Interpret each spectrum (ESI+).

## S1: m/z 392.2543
strong (>30%): 86.0965 [C5H12N+] 199.1807 [C11H23N2O+]
medium (5-30%): 70.0654 [C4H8N+] 72.0810 [C4H10N+] 87.0997 120.0809 [C8H10N+] 149.0234 [C8H5O3+] 227.1753 [C12H23N2O2+]
weak (<5%): 84.0809 [C5H10N+] 200.1842
What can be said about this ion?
[M+H]+ of C21H33N3O4; a weak lead is Leu-Leu-Phe, CC(C)CC(N)C(=O)NC(CC(C)C)C(=O)NC(Cc1ccccc1)C(=O)O or something close to it. Likely class: Polypeptides. Observed at 169 s.
Possible structures for C21H33N3O4 [M+H]+ (probability): Leu-Leu-Phe, CC(C)CC(N)C(=O)NC(CC(C)C)C(=O)NC(Cc1ccccc1)C(=O)O: 0.21 | Ile-Leu-Phe, CCC(C)C(N)C(=O)NC(CC(C)C)C(=O)NC(Cc1ccccc1)C(=O)O: 0.05 | Leu-Ile-Phe, CCC(C)C(NC(=O)C(N)CC(C)C)C(=O)NC(Cc1ccccc1)C(=O)O: 0.05 | Ile-Ile-Phe, CCC(C)C(N)C(=O)NC(C(=O)NC(Cc1ccccc1)C(=O)O)C(C)CC: 0.04 | other: 0.65

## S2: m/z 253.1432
strong (>30%): 147.1171 [C11H15+] 165.1275 [C11H17O+ (C3H4O3 lost)] 211.0756
medium (5-30%): 81.0700 [C6H9+] 105.0699 [C8H9+] 107.0856 [C8H11+] 121.1013 123.1170 [C9H15+] 148.1201 183.1385 [C11H19O2+ (C3H2O2 lost)]
Best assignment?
Tentative composition C14H21O4+. A better scan would help confirm this. Observed at 208 s.

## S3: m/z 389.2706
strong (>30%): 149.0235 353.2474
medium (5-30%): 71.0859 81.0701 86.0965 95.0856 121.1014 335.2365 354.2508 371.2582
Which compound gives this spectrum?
Small ions: 95.0856 C7H11+, 86.0965 C5H12N+, 81.0701 C6H9+, 71.0859 C5H11+. Commonly read as 86.0965 (leucine or isoleucine immonium), though other structures fit. Observed at 208 s.

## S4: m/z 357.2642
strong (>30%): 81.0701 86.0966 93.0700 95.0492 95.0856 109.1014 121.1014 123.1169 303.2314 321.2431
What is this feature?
Losses from the precursor: 2 H2O to 321.2431, 3 H2O to 303.2314. Small ions: 123.1169 C9H15+, 109.1014 C8H13+, 95.0856 C7H11+, 93.0700 C7H9+, 86.0966 C5H12N+, 81.0701 C6H9+. Commonly read as 86.0966 (leucine or isoleucine immonium), though other structures fit. Observed at 222 s.

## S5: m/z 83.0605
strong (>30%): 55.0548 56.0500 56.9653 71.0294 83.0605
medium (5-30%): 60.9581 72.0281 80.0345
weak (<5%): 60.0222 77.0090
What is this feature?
The ion is C4H7N2+. A better scan would help confirm this. Some main peaks are unassigned, so the spectrum may be mixed. Observed at 175 s.

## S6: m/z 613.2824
strong (>30%): 126.0221 [C2H8NO3S+] 337.2523 462.2677 463.2710 480.2784
medium (5-30%): 208.0641 [C7H14NO4S+] 209.1327 227.1433 [C16H19O+] 319.2417 498.2891 [C23H48NO6S2+]
Best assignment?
[M+NH4]+ of C26H45NO10S2; a weak lead is 3-Sulfocholyltaurine, CC(CCC(=O)NCCS(=O)(=O)O)C1CCC2C3C(O)CC4CC(OS(=O)(=O)O)CCC4(C)C3CC(O)C12C or something close to it. Likely class: Steroids and steroid derivatives. Observed at 239 s.
Possible structures for C26H45NO10S2 [M+NH4]+ (probability): 3-Sulfocholyltaurine, CC(CCC(=O)NCCS(=O)(=O)O)C1CCC2C3C(O)CC4CC(OS(=O)(=O)O)CCC4(C)C3CC(O)C12C: 0.28 | CC(CCC(=O)NCCS(=O)(=O)O)C1CCC2C3C(OS(=O)(=O)O)CC4CC(O)CCC4(C)C3CC(O)C12C: 0.14 | CC(CCC(=O)NCCS(=O)(=O)O)C1CCC2C3C(O)CC4CC(O)CCC4(C)C3CC(OS(=O)(=O)O)C12C (in silico): 0.03 | other: 0.55

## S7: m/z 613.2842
strong (>30%): 126.0222 [C2H8NO3S+] 337.2522 462.2679 463.2714 480.2782
medium (5-30%): 86.0965 [C5H12N+] 208.0643 [C7H14NO4S+] 227.1437 [C16H19O+] 319.2421 498.2903 [C23H48NO6S2+]
Identity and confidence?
[M+NH4]+ of C26H45NO10S2; a weak lead is 3-Sulfocholyltaurine, CC(CCC(=O)NCCS(=O)(=O)O)C1CCC2C3C(O)CC4CC(OS(=O)(=O)O)CCC4(C)C3CC(O)C12C or something close to it. Likely class: Steroids and steroid derivatives. Observed at 228 s.
Possible structures for C26H45NO10S2 [M+NH4]+ (probability): 3-Sulfocholyltaurine, CC(CCC(=O)NCCS(=O)(=O)O)C1CCC2C3C(O)CC4CC(OS(=O)(=O)O)CCC4(C)C3CC(O)C12C: 0.28 | CC(CCC(=O)NCCS(=O)(=O)O)C1CCC2C3C(OS(=O)(=O)O)CC4CC(O)CCC4(C)C3CC(O)C12C: 0.14 | CC(CCC(=O)NCCS(=O)(=O)O)C1CCC2C3C(O)CC4CC(O)CCC4(C)C3CC(OS(=O)(=O)O)C12C (in silico): 0.03 | other: 0.55

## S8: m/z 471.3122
strong (>30%): 95.0856 [C7H11+] 107.0856 [C8H11+] 119.0858 [C9H11+] 133.1015 [C10H13+] 145.1015 [C11H13+] 147.1171 [C11H15+] 159.1169 [C12H15+] 161.1326 [C12H17+] 173.1328 [C13H17+] 431.2776 [C26H39O5+ (C3H4 lost)]
Best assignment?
C29H43O5+; most likely C29H42O5 as [M+H]+. No structure assigned. Observed at 239 s.

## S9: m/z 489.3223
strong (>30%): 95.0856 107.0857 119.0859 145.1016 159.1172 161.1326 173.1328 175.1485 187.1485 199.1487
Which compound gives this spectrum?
Small ions: 173.1328 C13H17+, 161.1326 C12H17+, 159.1172 C12H15+, 145.1016 C11H13+, 119.0859 C9H11+, 107.0857 C8H11+, 95.0856 C7H11+. Observed at 231 s.

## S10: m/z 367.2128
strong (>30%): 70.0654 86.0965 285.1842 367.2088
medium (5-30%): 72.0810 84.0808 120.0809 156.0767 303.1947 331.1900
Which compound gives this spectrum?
Small ions: 120.0809 C8H10N+, 86.0965 C5H12N+, 84.0808 C5H10N+, 72.0810 C4H10N+, 70.0654 C4H8N+. Commonly read as 120.0809 (phenylalanine immonium), 86.0965 (leucine or isoleucine immonium), 84.0808 (lysine or pipecolate immonium), though other structures fit. Candidate ion formulas, none certain: C21H27N4O2+ (92% of fragment height). Observed at 181 s.

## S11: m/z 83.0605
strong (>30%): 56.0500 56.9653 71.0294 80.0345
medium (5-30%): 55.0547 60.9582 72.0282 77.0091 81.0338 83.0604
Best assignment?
The ion is C4H7N2+. A better scan would help confirm this. Some main peaks are unassigned, so the spectrum may be mixed. Observed at 198 s.

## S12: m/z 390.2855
strong (>30%): 86.0965 [C5H12N+] 104.0706 [C4H10NO2+] 149.0234 [C8H5O3+]
medium (5-30%): 70.0654 [C4H8N+] 71.0858 [C5H11+] 72.0810 [C4H10N+] 86.0601 [C4H8NO+] 120.0809 [C8H10N+] 180.1021 [C10H14NO2+] 185.1652
Identity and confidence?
Tentative composition C20H40NO6+. This ion alone may not settle the call. Observed at 190 s.

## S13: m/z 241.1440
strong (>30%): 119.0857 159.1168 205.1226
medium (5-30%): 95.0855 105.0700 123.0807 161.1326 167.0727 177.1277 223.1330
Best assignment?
Losses from the precursor: H2O to 223.1330, 2 H2O to 205.1226, CH2O2 + H2O to 177.1277, C6H10O4 to 95.0855. Small ions: 161.1326 C12H17+, 119.0857 C9H11+, 105.0700 C8H9+, 95.0855 C7H11+. Observed at 181 s.

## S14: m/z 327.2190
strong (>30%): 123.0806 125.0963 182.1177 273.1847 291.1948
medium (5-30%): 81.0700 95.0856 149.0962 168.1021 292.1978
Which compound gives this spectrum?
Small ions: 95.0856 C7H11+, 81.0700 C6H9+. Observed at 193 s.

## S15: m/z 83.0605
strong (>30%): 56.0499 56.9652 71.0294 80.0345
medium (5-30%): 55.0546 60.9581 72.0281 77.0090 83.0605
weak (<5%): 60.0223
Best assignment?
The ion is C4H7N2+. A better scan would help confirm this. Some main peaks are unassigned, so the spectrum may be mixed. Observed at 164 s.

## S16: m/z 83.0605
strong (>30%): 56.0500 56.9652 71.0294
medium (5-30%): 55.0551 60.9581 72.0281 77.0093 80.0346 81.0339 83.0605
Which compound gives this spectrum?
The ion is C4H7N2+. A better scan would help confirm this. Some main peaks are unassigned, so the spectrum may be mixed. Observed at 209 s.

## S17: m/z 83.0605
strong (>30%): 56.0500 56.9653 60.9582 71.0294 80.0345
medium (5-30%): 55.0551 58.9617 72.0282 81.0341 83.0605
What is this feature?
The ion is C4H7N2+. A better scan would help confirm this. Some main peaks are unassigned, so the spectrum may be mixed. Observed at 230 s.

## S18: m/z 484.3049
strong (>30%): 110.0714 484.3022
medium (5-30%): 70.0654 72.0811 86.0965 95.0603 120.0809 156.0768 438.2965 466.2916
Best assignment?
Small ions: 120.0809 C8H10N+, 95.0603 C5H7N2+, 86.0965 C5H12N+, 72.0811 C4H10N+, 70.0654 C4H8N+. Commonly read as 120.0809 (phenylalanine immonium), 86.0965 (leucine or isoleucine immonium), 70.0654 (proline immonium), though other structures fit. Candidate ion formulas, none certain: C24H42N3O7+ (96% of fragment height). Observed at 180 s.

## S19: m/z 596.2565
strong (>30%): 126.0221 [C2H8NO3S+] 319.2416 [C24H31+] 337.2522 [C24H33O+] 462.2676 463.2709
medium (5-30%): 199.1485 [C15H19+] 208.0640 [C7H14NO4S+] 209.1327 [C16H17+] 227.1432 [C16H19O+] 338.2553
What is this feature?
[M+H]+ of C26H45NO10S2; a weak lead is 3-Sulfocholyltaurine, CC(CCC(=O)NCCS(=O)(=O)O)C1CCC2C3C(O)CC4CC(OS(=O)(=O)O)CCC4(C)C3CC(O)C12C or something close to it. Likely class: Steroids and steroid derivatives. Observed at 240 s.
Possible structures for C26H45NO10S2 [M+H]+ (probability): 3-Sulfocholyltaurine, CC(CCC(=O)NCCS(=O)(=O)O)C1CCC2C3C(O)CC4CC(OS(=O)(=O)O)CCC4(C)C3CC(O)C12C: 0.40 | CC(CCC(=O)NCCS(=O)(=O)O)C1CCC2C3C(OS(=O)(=O)O)CC4CC(O)CCC4(C)C3CC(O)C12C: 0.13 | CC(CCC(=O)NCCS(=O)(=O)O)C1CCC2C3C(OS(=O)(=O)O)C(O)C4CC(O)CCC4(C)C3CCC12C: 0.06 | other: 0.41

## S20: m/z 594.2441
strong (>30%): 70.0655 [C4H8N+] 86.0965 [C5H12N+] 126.0222 [C2H8NO3S+] 208.0673 335.2370 [C24H31O+] 343.1649 344.1725 345.1766 353.2541 478.2630
Identity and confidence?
C26H44NO10S2+; most likely C26H43NO10S2 as [M+H]+. No structure assigned. Likely class: Steroids and steroid derivatives. Observed at 219 s.

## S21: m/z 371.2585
strong (>30%): 159.1169 [C12H15+] 353.2476 [C24H33O2+ (H2O lost)] 355.2631 371.2579 [C24H35O3+ precursor]
medium (5-30%): 95.0856 [C7H11+] 107.0856 [C8H11+] 145.1014 [C11H13+] 147.1171 [C11H15+] 161.1326 [C12H17+] 335.2379 [C24H31O+ (2 H2O lost)]
Best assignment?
The ion is C24H35O3+. Likely class: Steroids and steroid derivatives. Observed at 229 s.

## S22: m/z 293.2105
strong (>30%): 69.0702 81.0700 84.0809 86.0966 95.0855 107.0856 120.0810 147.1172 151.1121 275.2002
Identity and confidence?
Losses from the precursor: H2O to 275.2002. Small ions: 147.1172 C11H15+, 107.0856 C8H11+, 95.0855 C7H11+, 86.0966 C5H12N+, 84.0809 C5H10N+, 81.0700 C6H9+, 69.0702 C5H9+. Commonly read as 86.0966 (leucine or isoleucine immonium), 84.0809 (lysine or pipecolate immonium), though other structures fit. Observed at 181 s.

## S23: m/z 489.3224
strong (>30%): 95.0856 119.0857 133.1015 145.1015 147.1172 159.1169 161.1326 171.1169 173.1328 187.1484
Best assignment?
Small ions: 173.1328 C13H17+, 171.1169 C13H15+, 161.1326 C12H17+, 159.1169 C12H15+, 147.1172 C11H15+, 145.1015 C11H13+, 133.1015 C10H13+, 119.0857 C9H11+, 95.0856 C7H11+. Observed at 220 s.

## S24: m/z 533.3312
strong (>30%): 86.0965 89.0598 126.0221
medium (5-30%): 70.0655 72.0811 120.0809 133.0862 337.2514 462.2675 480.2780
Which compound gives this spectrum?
Small ions: 120.0809 C8H10N+, 89.0598 C4H9O2+, 86.0965 C5H12N+, 72.0811 C4H10N+, 70.0655 C4H8N+. Commonly read as 120.0809 (phenylalanine immonium), 89.0598 (polyethylene glycol unit), 86.0965 (leucine or isoleucine immonium), though other structures fit. Observed at 202 s.

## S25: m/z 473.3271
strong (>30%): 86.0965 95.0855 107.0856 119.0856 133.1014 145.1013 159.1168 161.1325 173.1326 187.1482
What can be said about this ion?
Small ions: 173.1326 C13H17+, 161.1325 C12H17+, 159.1168 C12H15+, 145.1013 C11H13+, 133.1014 C10H13+, 119.0856 C9H11+, 107.0856 C8H11+, 95.0855 C7H11+, 86.0965 C5H12N+. Commonly read as 86.0965 (leucine or isoleucine immonium), though other structures fit. Observed at 213 s.

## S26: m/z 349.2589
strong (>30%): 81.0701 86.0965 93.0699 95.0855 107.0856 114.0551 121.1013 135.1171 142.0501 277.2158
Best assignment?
Small ions: 142.0501 C6H8NO3+, 135.1171 C10H15+, 114.0551 C5H8NO2+, 107.0856 C8H11+, 95.0855 C7H11+, 93.0699 C7H9+, 86.0965 C5H12N+, 81.0701 C6H9+. Commonly read as 86.0965 (leucine or isoleucine immonium), though other structures fit. Observed at 193 s.

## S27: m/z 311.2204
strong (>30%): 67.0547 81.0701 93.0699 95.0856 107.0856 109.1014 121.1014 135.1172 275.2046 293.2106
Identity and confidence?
Losses from the precursor: H2O to 293.2106. Small ions: 135.1172 C10H15+, 109.1014 C8H13+, 107.0856 C8H11+, 95.0856 C7H11+, 93.0699 C7H9+, 81.0701 C6H9+, 67.0547 C5H7+. Observed at 224 s.

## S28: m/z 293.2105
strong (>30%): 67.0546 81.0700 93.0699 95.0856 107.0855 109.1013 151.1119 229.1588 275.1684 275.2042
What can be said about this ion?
Small ions: 109.1013 C8H13+, 107.0855 C8H11+, 95.0856 C7H11+, 93.0699 C7H9+, 81.0700 C6H9+, 67.0546 C5H7+. Observed at 211 s.

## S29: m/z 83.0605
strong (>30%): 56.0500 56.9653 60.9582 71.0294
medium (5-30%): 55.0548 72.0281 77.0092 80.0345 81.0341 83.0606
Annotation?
The ion is C4H7N2+. A better scan would help confirm this. Some main peaks are unassigned, so the spectrum may be mixed. Observed at 220 s.

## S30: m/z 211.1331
strong (>30%): 81.0701 [C6H9+] 105.0700 [C8H9+] 119.0858 [C9H11+ (C3H8O3 lost)] 123.1170 [C9H15+ (C3H4O3 lost)] 147.1171 [C11H15+ (CH2O2 + H2O lost)]
medium (5-30%): 91.0543 [C7H7+] 121.1014 157.1013 [C12H13+ (3 H2O lost)] 165.1276 [C11H17O+ (CH2O2 lost)] 175.1120 [C12H15O+ (2 H2O lost)]
Annotation?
A weak lead: FA 12:2;O2, C12H20O4, [M+H-H2O]+. Observed at 216 s.

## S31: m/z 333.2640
strong (>30%): 67.0546 [C5H7+] 81.0700 [C6H9+] 85.1013 [C6H13+] 95.0855 [C7H11+] 109.1013 [C8H13+] 113.0962 [C7H13O+] 279.2313 [C18H31O2+ (3 H2O lost)]
medium (5-30%): 123.1170 [C9H15+] 149.1326 [C11H17+] 280.2347
Best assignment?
C18H37O5+; most likely C18H36O5 as [M+H]+. No structure assigned. A better scan would help confirm this. Observed at 240 s.

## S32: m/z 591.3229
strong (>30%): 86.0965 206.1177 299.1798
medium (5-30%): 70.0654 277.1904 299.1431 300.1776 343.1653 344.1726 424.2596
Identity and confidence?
Small ions: 86.0965 C5H12N+, 70.0654 C4H8N+. Commonly read as 86.0965 (leucine or isoleucine immonium), 70.0654 (proline immonium), though other structures fit. Observed at 209 s.

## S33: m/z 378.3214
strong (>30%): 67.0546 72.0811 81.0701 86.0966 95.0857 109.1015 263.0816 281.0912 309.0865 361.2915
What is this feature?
Tentative composition C20H44NO5+. A better scan would help confirm this. Observed at 231 s.

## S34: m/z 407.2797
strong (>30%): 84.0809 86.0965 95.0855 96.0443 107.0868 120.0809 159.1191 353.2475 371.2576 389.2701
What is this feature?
Losses from the precursor: H2O to 389.2701, 2 H2O to 371.2576, 3 H2O to 353.2475. Small ions: 120.0809 C8H10N+, 107.0868 C8H11+, 95.0855 C7H11+, 86.0965 C5H12N+, 84.0809 C5H10N+. Commonly read as 120.0809 (phenylalanine immonium), 86.0965 (leucine or isoleucine immonium), 84.0809 (lysine or pipecolate immonium), though other structures fit. Observed at 211 s.

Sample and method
Organism: Mus musculus
MS platform: Q-Exactive
Preparation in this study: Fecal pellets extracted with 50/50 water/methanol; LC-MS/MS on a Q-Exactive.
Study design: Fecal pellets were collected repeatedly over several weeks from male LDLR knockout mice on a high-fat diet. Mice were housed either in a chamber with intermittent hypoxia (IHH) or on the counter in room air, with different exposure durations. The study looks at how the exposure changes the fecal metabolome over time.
Sample metadata: treatment: intermittent hypoxia (IHH); setting: In chamber; cage: 2; medium: high-fat diet; material: feces; extract: 50/50 water/methanol; time: collection 1; dose: 8 weeks; genotype: LDLR knockout; latitude and longitude as deposited: 32.84 N, 117.26 W
Project: Mouse Fecal Metabolites
Keywords: Mouse, Fecal, Feces
Accession: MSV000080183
